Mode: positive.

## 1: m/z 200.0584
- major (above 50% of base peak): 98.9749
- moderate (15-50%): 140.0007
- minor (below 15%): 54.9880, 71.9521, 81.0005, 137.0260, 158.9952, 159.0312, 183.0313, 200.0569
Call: Reads as calcium adduct ion (CaC7H14NO3+). Observed at 684 s.

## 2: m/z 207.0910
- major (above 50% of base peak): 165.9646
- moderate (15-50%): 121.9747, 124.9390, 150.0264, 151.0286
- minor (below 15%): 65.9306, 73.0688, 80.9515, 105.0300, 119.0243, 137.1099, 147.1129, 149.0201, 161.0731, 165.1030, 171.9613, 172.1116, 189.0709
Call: Reads as calcium adduct ion (CaC8H18NONa+). Observed at 580 s.

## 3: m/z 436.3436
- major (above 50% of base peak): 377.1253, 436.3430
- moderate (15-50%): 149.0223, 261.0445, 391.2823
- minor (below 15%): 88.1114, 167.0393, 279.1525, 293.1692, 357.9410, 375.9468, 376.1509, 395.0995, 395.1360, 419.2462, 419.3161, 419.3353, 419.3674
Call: Losses from the precursor: NH3 to 419.3161. By mass alone: 88.1114 C5H14N+. Observed at 619 s.

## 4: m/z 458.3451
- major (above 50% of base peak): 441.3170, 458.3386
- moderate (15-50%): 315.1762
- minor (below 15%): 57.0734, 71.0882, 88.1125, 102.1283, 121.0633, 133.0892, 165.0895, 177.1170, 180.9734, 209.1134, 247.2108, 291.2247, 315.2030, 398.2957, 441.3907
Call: Losses from the precursor: NH3 to 441.3170. By mass alone: 88.1125 C5H14N+. Tentative formulas, best first: C29H48NOS+ (score 0.17, explains 40%). Observed at 666 s.

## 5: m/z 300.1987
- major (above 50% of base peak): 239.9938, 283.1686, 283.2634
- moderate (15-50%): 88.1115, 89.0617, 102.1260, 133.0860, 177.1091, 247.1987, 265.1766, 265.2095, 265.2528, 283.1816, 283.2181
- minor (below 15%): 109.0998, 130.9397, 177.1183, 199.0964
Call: By mass alone: 88.1115 C5H14N+. Observed at 645 s.

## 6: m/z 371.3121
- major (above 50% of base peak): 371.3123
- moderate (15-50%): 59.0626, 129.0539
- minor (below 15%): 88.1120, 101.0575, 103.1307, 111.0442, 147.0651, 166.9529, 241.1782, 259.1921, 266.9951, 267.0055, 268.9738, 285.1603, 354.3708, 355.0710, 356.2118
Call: By mass alone: 147.0651 C6H11O4+, 111.0442 C6H7O2+, 88.1120 C5H14N+. Observed at 631 s.

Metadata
Material: lipid standards
Run type: standard
Method: positive mode
Data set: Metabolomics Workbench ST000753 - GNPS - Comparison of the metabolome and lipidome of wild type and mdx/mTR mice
Keywords: Metabolomics Workbench, ST000753, MS analysis
Accession: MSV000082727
